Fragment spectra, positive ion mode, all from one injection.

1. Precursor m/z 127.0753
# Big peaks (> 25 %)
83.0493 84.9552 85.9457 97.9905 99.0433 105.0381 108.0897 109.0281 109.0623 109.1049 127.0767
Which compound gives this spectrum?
Ion formula probably C7H11O2+. It comes off at 1.1 min.

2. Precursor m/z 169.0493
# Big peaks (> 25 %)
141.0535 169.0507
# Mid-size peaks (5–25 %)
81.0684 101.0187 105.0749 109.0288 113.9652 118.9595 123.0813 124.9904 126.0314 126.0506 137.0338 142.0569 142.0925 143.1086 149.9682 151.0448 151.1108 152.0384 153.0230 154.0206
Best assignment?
Ion formula probably C8H9O4+. It comes off at 1.2 min.

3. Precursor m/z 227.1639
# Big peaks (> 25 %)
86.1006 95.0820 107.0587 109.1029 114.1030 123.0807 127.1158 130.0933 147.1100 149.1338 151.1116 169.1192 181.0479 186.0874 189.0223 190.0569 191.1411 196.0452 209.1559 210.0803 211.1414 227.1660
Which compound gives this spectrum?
Ion formula probably C13H23O3+. Some main peaks are unassigned, so the spectrum may be mixed. It comes off at 1.2 min.

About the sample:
Source given for the study: environmental samples
MS platform: maXis
Material: house surface swab
Setting: houses along an urbanization gradient, Amazon
Dataset: Amazon urbanization - housing analysis
